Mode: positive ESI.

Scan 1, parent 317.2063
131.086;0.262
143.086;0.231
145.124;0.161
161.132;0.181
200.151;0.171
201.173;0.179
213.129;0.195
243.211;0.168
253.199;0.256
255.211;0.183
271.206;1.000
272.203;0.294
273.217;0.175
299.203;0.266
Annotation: Neutral losses: CO2 to 273.217. Retention 5.2 min.

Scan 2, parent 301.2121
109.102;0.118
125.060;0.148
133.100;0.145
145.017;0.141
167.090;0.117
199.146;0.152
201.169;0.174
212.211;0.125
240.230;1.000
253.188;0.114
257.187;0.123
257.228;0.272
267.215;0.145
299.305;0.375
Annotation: The ion is C20H29O2+. This scan alone may not settle the call. Some main peaks are unassigned, so the spectrum may be mixed. Retention 5.3 min.

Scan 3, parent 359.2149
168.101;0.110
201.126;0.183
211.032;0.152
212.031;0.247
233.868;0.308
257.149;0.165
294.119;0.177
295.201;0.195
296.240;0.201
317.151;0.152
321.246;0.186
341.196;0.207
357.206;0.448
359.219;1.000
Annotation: Ion formula probably C20H32NaO4+. This scan alone may not settle the call. Retention 5.3 min.

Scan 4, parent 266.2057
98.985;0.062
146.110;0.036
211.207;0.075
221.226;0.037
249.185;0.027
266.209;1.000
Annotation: Ion formula probably C14H29NNaO2+. This ion alone may not settle the call. Retention 5.3 min.

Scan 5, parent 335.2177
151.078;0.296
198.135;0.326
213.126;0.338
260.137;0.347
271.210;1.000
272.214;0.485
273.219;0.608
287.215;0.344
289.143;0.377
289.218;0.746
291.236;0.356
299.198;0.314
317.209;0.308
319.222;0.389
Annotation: The ion is C20H31O4+. This scan alone may not settle the call. Some main peaks are unassigned, so the spectrum may be mixed. Retention 5.4 min.

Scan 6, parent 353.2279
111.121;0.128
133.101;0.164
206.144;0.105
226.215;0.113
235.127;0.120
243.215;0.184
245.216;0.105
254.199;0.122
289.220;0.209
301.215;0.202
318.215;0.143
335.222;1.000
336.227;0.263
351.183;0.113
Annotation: Ion formula probably C20H33O5+. This scan alone may not settle the call. Retention 5.4 min.

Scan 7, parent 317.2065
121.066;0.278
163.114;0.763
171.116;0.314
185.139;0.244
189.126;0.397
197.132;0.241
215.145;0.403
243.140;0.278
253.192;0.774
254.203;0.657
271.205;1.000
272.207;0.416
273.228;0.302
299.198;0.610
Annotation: Neutral losses: H2O to 299.198, CH2O2 + H2O to 253.192. Retention 5.5 min.

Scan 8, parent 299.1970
109.062;0.045
159.119;0.061
173.135;0.045
197.135;0.063
211.146;0.141 = C16H19+ (C4H8O2 lost)
211.171;0.042 = C13H23O2+ (C7H4 lost)
211.202;0.045
212.147;0.057
239.241;0.059
240.232;0.241
253.195;0.634 = C19H25+ (CH2O2 lost)
254.199;0.190
281.189;0.077 = C20H25O+ (H2O lost)
299.200;1.000 = C20H27O2+ precursor
Annotation: The ion is C20H27O2+. This scan alone may not settle the call. Estimated probability 0.96. Retention 5.6 min.

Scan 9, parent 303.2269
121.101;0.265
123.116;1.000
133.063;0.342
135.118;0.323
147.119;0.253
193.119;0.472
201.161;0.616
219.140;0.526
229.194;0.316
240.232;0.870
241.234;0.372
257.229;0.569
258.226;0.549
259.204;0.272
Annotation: Ranked ion formulas (unconfirmed): C15H31N2O4+ (score 0.41, explains 53%). Retention 5.7 min.

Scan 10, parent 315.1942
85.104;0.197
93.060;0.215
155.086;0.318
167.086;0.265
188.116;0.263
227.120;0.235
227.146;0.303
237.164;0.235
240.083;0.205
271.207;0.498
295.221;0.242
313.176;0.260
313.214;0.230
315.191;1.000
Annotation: Ion formula probably C20H27O3+. Retention 5.7 min.

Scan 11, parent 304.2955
91.054;0.053 = C7H7+
92.059;0.015
135.118;0.006 = C10H15+
175.149;0.006 = C13H19+
193.123;0.012
212.237;0.118 = C14H30N+ (C7H8 lost)
213.245;0.006
304.300;1.000 = C21H38N+ precursor
Annotation: Tentatively Benzododecinium, CCCCCCCCCCCC[N+](C)(C)Cc1ccccc1 or a related isomer (C21H38N, [M]+). Likely class: Benzene and substituted derivatives. Estimated probability 0.64. Retention 5.8 min.
Ranked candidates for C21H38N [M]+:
64% Benzododecinium, CCCCCCCCCCCC[N+](C)(C)Cc1ccccc1
36% not listed

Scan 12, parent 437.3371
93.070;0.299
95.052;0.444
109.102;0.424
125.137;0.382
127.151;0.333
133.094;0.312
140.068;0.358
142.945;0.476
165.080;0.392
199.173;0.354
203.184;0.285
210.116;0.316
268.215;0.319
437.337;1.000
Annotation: Ion formula probably C30H45O2+. This scan alone may not settle the call. Some main peaks are unassigned, so the spectrum may be mixed. Retention 5.9 min.

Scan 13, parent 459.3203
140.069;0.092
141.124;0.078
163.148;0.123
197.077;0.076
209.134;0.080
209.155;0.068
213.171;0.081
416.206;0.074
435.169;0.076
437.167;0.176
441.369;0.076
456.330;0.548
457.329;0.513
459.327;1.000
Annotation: Ion formula probably C30H44NaO2+. This ion alone may not settle the call. Retention 5.9 min.

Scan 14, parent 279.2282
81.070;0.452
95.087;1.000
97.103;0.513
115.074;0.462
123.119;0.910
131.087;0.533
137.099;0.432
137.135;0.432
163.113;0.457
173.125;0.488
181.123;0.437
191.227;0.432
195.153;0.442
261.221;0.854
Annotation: The ion is C18H31O2+. This scan alone may not settle the call. Retention 6.0 min.

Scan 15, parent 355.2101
89.060;0.079 = C4H9O2+
107.071;1.000 = C4H11O3+
108.075;0.025
109.075;0.021
148.100;0.021
187.027;0.129 = C4H11O6S+
275.257;0.115 = C16H35O3+ (SO3 lost)
296.297;0.020
355.215;0.026 = C16H35O6S+ precursor
Annotation: [M+H]+ of C16H34O6S; probably 2-(2-dodecoxyethoxy)ethyl hydrogen sulfate, CCCCCCCCCCCCOCCOCCOS(=O)(=O)O or a near isomer. Likely class: Organic sulfuric acids and derivatives. Estimated probability 0.75. Retention 6.0 min.
Ranked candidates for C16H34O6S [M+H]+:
75% 2-(2-dodecoxyethoxy)ethyl hydrogen sulfate, CCCCCCCCCCCCOCCOCCOS(=O)(=O)O
25% not listed

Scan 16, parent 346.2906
212.238;0.141 = C14H30N+
213.240;0.033
240.232;1.000 = C15H30NO+
241.234;0.172
318.301;0.060 = C18H40NO3+ (CO lost)
319.297;0.036
346.295;0.401 = C19H40NO4+ precursor
Annotation: Ion formula probably C19H40NO4+. Estimated probability 0.68. Retention 6.0 min.

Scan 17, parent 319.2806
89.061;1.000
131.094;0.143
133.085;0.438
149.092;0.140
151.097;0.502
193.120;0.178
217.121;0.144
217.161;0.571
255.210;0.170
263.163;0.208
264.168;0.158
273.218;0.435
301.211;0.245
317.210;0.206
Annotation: Ion formula probably C18H39O4+. This scan alone may not settle the call. Retention 6.1 min.

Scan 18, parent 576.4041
89.061;0.084 = C4H9O2+
133.086;0.137 = C6H13O3+
145.103;0.070 = C11H13+
177.111;0.124 = C8H17O4+
209.121;0.068
233.188;0.115 = C16H25O+
277.215;0.166 = C18H29O2+
385.294;0.121 = C22H41O5+
428.335;0.388 = C24H46NO5+
517.376;0.103 = C28H53O8+ (C2H5NO lost)
559.377;0.243 = C30H55O9+ (NH3 lost)
573.396;0.101
574.376;0.087
576.409;1.000 = C30H58NO9+ precursor
Annotation: Ion formula probably C30H58NO9+. The call may need more than this one scan. Estimated probability 0.61. Retention 6.2 min.

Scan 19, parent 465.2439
121.069;0.034
195.005;0.024
215.180;0.041 = C16H23+
227.201;0.042 = C14H27O2+
258.278;0.029
303.141;0.027
383.113;0.036
385.292;1.000 = C20H42NaO5+ (SO3 lost)
386.295;0.333
387.304;0.057
407.322;0.040
451.365;0.050
463.266;0.131
463.318;0.051
Annotation: Tentatively CCCCCCCCCCCCOCCOCCOCCOCCOS(=O)(=O)O or a related isomer (C20H42O8S, [M+Na]+). This scan alone may not settle the call. Estimated probability 0.54. Retention 6.2 min.
Ranked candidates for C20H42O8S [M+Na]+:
54% CCCCCCCCCCCCOCCOCCOCCOCCOS(=O)(=O)O
46% not listed

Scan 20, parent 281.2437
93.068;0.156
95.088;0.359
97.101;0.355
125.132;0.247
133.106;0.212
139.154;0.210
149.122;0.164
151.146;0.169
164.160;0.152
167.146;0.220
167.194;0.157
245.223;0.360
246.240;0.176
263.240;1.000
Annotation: The ion is C18H33O2+. This scan alone may not settle the call. Some main peaks are unassigned, so the spectrum may be mixed. Retention 6.3 min.

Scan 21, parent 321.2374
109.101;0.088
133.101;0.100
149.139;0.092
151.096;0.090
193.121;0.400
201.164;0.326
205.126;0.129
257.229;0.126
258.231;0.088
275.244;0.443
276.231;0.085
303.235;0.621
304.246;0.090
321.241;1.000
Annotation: Fragments with one fitting formula: 149.139 C5H17N4O+. Retention 6.3 min.

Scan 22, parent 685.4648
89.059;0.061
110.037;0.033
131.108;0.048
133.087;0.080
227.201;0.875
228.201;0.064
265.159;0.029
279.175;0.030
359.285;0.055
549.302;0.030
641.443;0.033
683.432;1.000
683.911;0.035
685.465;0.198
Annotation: Ion formula probably C34H69O13+. This scan alone may not settle the call. Retention 6.3 min.

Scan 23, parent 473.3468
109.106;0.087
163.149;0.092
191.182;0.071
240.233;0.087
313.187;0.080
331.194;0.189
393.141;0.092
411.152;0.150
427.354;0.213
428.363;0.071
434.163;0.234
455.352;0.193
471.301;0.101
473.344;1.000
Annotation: Fragments with one fitting formula: 163.149 C12H19+. Retention 6.6 min.

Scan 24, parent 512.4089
129.131;0.071
133.086;0.187 = C6H13O3+
175.150;0.088
177.117;0.122
235.163;0.071
249.170;0.072 = C12H25O5+
323.193;0.077
359.163;0.094
409.311;0.080 = C21H45O7+
440.278;0.075
455.313;0.193
495.385;0.732 = C26H55O8+ (NH3 lost)
496.383;0.199 = C25H54NO8+ (CH4 lost)
512.411;1.000 = C26H58NO8+ precursor
Annotation: Ion formula probably C26H58NO8+. Likely class: Organooxygen compounds. This scan alone may not settle the call. Estimated probability 0.88. Retention 6.7 min.

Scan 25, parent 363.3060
89.059;0.183
100.108;0.049
103.095;0.033
107.070;0.042 = C4H11O3+
111.114;0.048
133.087;0.449
169.193;0.092 = C12H25+
177.114;0.110
178.116;0.035
195.123;0.333 = C8H19O5+
237.059;0.037
257.253;0.045
261.081;0.031
363.308;1.000 = C20H43O5+ precursor
Annotation: Tentatively 3,6,9,12-Tetraoxatetracosan-1-ol, CCCCCCCCCCCCOCCOCCOCCOCCO or a related isomer (C20H42O5, [M+H]+). Likely class: Organooxygen compounds. This scan alone may not settle the call. Estimated probability 0.52. Retention 6.7 min.
Ranked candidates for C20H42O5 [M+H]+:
52% 3,6,9,12-Tetraoxatetracosan-1-ol, CCCCCCCCCCCCOCCOCCOCCOCCO
3% 2-[2-[2-[2-(3-methylundecoxy)ethoxy]ethoxy]ethoxy]ethanol, CCCCCCCCC(C)CCOCCOCCOCCOCCO
45% not listed

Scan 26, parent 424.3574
131.106;0.084 = C7H15O2+
133.088;0.165
177.120;0.062
178.009;0.087
239.154;0.198
249.166;0.076
335.234;0.063
363.311;0.063 = C20H43O5+ (C2H7NO lost)
365.146;0.064
381.271;0.106
407.290;0.067
407.337;1.000 = C22H47O6+ (NH3 lost)
408.338;0.358
424.363;0.223 = C22H50NO6+ precursor
Annotation: Ion formula probably C22H50NO6+. This ion alone may not settle the call. Estimated probability 0.53. Retention 6.7 min.

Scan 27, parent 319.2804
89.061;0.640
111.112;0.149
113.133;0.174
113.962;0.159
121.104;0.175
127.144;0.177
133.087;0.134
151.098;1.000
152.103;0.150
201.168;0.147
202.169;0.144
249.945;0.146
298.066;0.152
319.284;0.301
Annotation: The ion is C18H39O4+. This scan alone may not settle the call. Retention 6.7 min.

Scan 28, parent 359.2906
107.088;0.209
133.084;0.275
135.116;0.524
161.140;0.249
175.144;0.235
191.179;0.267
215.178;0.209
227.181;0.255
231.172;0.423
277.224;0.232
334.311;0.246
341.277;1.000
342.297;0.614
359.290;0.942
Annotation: The ion is C24H39O2+. This scan alone may not settle the call. Retention 6.8 min.

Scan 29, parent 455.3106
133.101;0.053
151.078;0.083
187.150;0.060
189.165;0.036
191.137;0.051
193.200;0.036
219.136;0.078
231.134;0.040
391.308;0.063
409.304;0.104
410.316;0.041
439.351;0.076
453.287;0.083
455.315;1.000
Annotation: Ion formula probably C29H43O4+. This scan alone may not settle the call. Retention 6.9 min.

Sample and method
Organism or sample type: Homo sapiens
Instrument: maXis
Preparation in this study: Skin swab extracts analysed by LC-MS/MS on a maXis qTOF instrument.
Material: skin swab extract
Data set: skin swabs
